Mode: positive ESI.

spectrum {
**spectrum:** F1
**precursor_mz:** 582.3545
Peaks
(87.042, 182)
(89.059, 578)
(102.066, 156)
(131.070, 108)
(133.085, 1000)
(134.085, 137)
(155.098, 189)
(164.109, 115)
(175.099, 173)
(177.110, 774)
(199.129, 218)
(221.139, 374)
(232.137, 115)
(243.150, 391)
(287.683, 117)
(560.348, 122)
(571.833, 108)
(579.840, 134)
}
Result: Small ions: 102.066 C3H8N3O+, 89.059 C4H9O2+. Commonly read as 89.059 (polyethylene glycol unit), though other structures fit. No formula scored well. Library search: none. Retention 3.7 min.

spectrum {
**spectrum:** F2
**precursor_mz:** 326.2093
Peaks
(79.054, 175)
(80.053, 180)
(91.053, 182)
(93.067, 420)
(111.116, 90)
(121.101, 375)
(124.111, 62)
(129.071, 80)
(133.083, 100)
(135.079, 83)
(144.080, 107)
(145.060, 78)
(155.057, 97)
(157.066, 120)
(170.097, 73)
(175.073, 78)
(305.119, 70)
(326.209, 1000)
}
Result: Small ions: 144.080 C10H10N+, 124.111 C8H14N+, 121.101 C9H13+, 111.116 C8H15+, 79.054 C6H7+. No formula scored well. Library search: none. Retention 3.7 min.

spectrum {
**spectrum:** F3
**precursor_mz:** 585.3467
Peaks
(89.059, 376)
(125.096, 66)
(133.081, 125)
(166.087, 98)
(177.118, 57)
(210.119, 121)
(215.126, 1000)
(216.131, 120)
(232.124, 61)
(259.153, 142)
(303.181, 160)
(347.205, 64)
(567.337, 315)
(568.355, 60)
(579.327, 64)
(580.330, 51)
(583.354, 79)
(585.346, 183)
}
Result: Ion C27H53O13+, likely [M+H]+ of C27H52O13; structure open. (p = 0.88). Retention 3.9 min.
Possible structures for C27H52O13 [M+H]+ (probability): O=C(O)CCCCCCCC(=O)OCCOCCOCCOCCOCCOCCOCCOCCOCCO (in silico) (17%); O=C(CCCCCCCC(=O)OCCOCCOCCOCCOCCO)OCCOCCOCCOCCO (in silico) (4%); something else (79%)
Peaks: 89.059 C4H9O2+; 125.096 C8H13O+; 215.126 C11H19O4+; 259.153 C13H23O5+; 303.181 C15H27O6+; 347.205 C17H31O7+; 567.337 C27H51O12+ loss of H2O; 585.346 C27H53O13+ precursor

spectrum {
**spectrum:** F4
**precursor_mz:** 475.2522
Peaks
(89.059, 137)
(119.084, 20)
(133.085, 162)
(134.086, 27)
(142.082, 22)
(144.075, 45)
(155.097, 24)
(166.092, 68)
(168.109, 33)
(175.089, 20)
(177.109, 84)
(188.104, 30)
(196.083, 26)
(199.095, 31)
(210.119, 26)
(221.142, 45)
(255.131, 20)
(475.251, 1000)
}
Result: Best ion formula, uncertain: C21H40NaO10+. This ion alone may not settle the call. Retention 3.8 min.

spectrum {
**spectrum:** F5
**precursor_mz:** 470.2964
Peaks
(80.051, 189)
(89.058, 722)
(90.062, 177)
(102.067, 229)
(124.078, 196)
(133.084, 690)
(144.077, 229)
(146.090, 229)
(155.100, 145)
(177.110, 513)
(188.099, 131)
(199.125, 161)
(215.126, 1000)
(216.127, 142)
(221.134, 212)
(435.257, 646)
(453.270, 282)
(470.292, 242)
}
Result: Composition C21H44NO10+; not identified further. A better scan would help confirm this. Some main peaks are unassigned, so the spectrum may be mixed. Retention 3.8 min.

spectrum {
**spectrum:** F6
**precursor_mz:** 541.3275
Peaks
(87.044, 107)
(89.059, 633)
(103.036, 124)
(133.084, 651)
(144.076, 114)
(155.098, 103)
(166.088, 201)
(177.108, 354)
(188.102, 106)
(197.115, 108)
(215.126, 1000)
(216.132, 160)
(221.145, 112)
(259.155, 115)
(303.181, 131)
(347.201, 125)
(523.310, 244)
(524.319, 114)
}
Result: Small ions: 144.076 C5H10N3O2+, 89.059 C4H9O2+, 87.044 C4H7O2+. Commonly read as 89.059 (polyethylene glycol unit), though other structures fit. No formula scored well. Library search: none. Retention 3.9 min.

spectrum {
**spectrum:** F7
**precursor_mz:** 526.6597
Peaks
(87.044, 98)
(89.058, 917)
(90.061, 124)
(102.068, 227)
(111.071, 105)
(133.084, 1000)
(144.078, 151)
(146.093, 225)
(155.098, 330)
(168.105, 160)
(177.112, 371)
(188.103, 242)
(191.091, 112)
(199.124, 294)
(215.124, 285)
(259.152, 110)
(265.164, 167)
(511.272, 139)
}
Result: Small ions: 87.044 C4H7O2+. No formula scored well. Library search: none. Retention 3.9 min.

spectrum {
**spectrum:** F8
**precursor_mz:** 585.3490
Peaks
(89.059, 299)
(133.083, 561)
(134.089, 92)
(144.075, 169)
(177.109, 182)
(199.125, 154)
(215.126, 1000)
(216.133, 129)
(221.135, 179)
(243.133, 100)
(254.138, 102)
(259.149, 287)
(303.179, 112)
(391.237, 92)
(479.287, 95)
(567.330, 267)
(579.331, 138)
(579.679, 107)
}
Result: Best ion formula, uncertain: C27H53O13+. A better scan would help confirm this. Retention 4.0 min.

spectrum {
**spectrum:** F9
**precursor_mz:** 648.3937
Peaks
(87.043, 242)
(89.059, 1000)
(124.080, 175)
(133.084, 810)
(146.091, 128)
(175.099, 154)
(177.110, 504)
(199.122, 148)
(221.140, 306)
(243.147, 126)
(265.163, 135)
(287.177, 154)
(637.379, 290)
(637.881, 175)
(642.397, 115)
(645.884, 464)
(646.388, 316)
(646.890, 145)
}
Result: Best ion formula, uncertain: C32H58NO12+. A better scan would help confirm this. Retention 3.7 min.

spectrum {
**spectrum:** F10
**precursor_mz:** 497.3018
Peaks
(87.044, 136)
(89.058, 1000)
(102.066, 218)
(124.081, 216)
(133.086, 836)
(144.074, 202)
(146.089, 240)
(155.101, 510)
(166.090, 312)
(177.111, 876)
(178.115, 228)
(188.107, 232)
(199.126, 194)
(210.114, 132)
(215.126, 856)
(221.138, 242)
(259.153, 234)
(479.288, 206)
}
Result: Small ions: 133.086 C6H13O3+, 102.066 C3H8N3O+, 87.044 C4H7O2+. Commonly read as 133.086 (polyethylene glycol unit), though other structures fit. No formula scored well. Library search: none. Retention 3.8 min.

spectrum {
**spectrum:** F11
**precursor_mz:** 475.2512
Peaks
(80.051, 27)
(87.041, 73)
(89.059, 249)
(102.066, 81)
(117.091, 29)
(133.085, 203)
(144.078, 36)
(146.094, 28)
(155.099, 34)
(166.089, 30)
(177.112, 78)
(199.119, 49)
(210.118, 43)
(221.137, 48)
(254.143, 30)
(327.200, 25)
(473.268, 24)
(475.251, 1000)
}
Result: Ion C21H40NaO10+, likely [M+Na]+ of C21H40O10; structure open. This ion alone may not settle the call. (p = 0.78). Retention 3.8 min.
Peaks: 89.059 C4H9O2+; 117.091 C6H13O2+; 133.085 C6H13O3+; 177.112 C8H17O4+; 221.137 C10H21O5+; 327.200 C14H31O8+ loss of C7H9NaO2; 475.251 C21H40NaO10+ precursor

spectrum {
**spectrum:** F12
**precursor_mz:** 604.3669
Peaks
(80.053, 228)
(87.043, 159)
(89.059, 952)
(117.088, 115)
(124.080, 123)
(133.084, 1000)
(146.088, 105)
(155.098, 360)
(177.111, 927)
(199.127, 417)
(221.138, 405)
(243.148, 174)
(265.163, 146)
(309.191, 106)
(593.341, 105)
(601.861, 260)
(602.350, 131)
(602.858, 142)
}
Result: Composition C30H54NO11+; not identified further. A better scan would help confirm this. Retention 3.7 min.

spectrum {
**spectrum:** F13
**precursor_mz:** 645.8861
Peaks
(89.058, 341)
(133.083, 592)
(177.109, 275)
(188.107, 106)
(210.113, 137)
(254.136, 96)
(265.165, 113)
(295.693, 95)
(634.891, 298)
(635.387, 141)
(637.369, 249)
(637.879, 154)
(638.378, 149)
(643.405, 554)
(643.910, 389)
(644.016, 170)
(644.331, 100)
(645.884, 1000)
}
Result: No formula scored well. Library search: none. Retention 3.7 min.

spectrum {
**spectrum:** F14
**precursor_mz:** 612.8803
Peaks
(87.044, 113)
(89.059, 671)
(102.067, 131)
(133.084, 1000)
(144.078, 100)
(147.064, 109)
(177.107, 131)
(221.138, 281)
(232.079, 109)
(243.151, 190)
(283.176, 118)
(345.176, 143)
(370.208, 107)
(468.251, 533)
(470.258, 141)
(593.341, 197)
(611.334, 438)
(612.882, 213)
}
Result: Small ions: 89.059 C4H9O2+, 87.044 C4H7O2+. Commonly read as 89.059 (polyethylene glycol unit), though other structures fit. No formula scored well. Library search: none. Retention 3.7 min.

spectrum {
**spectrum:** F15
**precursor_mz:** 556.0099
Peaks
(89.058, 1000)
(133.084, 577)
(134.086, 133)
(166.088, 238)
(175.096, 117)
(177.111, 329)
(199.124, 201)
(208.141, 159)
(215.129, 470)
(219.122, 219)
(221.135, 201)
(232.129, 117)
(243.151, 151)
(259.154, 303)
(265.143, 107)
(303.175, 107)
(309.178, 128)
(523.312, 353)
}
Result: No formula scored well. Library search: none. Retention 3.9 min.

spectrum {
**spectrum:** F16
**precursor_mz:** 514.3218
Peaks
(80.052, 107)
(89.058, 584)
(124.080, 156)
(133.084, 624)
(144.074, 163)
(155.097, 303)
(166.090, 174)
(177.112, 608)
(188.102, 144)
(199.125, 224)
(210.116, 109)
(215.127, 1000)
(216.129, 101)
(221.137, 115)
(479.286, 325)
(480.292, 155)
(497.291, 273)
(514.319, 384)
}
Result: Composition C23H48NO11+; not identified further. A better scan would help confirm this. Retention 3.9 min.

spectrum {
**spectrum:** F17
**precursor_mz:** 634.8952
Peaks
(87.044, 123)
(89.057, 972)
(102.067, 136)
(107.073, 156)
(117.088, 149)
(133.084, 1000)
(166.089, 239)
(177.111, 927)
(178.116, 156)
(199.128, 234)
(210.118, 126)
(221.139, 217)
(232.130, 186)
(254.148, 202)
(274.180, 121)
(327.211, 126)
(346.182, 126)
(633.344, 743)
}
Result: Small ions: 87.044 C4H7O2+. No formula scored well. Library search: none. Retention 3.7 min.

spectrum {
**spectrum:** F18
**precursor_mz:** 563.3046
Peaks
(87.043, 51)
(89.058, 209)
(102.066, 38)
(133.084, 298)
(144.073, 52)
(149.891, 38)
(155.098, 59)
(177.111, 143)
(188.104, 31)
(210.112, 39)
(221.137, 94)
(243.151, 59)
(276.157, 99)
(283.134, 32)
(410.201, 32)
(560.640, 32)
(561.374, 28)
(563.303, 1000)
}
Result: Composition C25H48NaO12+; not identified further. This ion alone may not settle the call. Retention 3.9 min.

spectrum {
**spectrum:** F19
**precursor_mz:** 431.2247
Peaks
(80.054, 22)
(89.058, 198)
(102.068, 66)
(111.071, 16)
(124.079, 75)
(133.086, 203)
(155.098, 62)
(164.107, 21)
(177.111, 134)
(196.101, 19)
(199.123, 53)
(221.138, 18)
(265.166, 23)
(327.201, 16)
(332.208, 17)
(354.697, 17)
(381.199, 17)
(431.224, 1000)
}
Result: Best ion formula, uncertain: C19H36NaO9+. This ion alone may not settle the call. Retention 3.7 min.

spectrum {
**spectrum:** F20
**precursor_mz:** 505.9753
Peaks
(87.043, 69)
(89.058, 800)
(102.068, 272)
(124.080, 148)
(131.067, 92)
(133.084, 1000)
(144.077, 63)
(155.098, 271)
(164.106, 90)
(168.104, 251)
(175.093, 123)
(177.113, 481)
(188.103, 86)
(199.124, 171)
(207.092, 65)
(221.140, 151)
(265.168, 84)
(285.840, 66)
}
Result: Small ions: 87.043 C4H7O2+. No formula scored well. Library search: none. Retention 3.9 min.

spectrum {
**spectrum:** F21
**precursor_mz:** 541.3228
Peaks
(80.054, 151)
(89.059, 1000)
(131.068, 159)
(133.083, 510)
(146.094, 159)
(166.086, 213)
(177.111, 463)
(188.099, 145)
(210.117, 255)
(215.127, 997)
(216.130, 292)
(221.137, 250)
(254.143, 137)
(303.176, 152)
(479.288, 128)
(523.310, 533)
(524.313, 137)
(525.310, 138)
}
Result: Ion C25H49O12+, likely [M+H]+ of C25H48O12; structure open. A better scan would help confirm this. (p = 0.84). Retention 3.9 min.
Possible structures for C25H48O12 [M+H]+ (probability): O=C(O)CCCCCCCC(=O)OCCOCCOCCOCCOCCOCCOCCOCCO (in silico) (15%); something else (85%)
Peaks: 89.059 C4H9O2+; 177.111 C8H17O4+; 215.127 C11H19O4+; 221.137 C10H21O5+; 523.310 C25H47O11+ loss of H2O

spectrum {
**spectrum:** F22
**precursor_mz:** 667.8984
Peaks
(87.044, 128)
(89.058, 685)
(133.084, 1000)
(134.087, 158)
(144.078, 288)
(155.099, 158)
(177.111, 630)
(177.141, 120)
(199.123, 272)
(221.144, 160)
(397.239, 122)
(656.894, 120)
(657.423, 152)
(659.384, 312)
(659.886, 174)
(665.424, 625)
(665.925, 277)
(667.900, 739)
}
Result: Small ions: 87.044 C4H7O2+. No formula scored well. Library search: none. Retention 3.8 min.

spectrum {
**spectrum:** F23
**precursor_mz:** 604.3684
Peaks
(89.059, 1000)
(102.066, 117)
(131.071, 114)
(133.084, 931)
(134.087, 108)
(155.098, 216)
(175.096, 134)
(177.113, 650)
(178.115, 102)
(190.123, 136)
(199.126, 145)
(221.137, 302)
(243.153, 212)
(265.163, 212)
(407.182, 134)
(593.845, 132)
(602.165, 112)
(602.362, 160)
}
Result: Composition C30H54NO11+; not identified further. A better scan would help confirm this. Retention 3.7 min.

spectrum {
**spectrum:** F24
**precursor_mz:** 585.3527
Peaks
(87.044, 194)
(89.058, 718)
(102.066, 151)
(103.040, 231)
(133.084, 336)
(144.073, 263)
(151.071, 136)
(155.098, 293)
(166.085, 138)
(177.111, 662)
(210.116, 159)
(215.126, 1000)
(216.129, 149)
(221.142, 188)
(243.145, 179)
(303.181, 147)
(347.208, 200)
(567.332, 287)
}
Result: Small ions: 103.040 C4H7O3+, 87.044 C4H7O2+. No formula scored well. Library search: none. Retention 4.0 min.

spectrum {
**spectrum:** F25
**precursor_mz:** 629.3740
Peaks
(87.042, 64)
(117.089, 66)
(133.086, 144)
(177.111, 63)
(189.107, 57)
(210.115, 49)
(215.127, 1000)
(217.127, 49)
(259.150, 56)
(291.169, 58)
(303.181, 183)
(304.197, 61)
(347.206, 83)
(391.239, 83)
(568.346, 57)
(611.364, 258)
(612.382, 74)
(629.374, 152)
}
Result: Best ion formula, uncertain: C29H57O14+. A better scan would help confirm this. (p = 0.73). Retention 4.0 min.
Possible structures for C29H56O14 [M+H]+ (probability): C#CCOCCOCCOCCOCCOCCOCCOCCOCCOCCOCCOCCOCCOCCO (24%); something else (76%)
Peaks: 133.086 C6H13O3+; 177.111 C8H17O4+; 215.127 C11H19O4+; 303.181 C15H27O6+; 347.206 C17H31O7+; 611.364 C29H55O13+ loss of H2O; 629.374 C29H57O14+ precursor

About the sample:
Species: Homo sapiens
Instrument: maXis impact HD
Study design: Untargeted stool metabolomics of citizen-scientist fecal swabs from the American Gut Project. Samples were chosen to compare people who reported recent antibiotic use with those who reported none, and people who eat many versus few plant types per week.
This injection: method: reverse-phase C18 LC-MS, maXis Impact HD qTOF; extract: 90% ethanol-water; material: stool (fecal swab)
Study: American Gut Phase 1 - Metabolomics
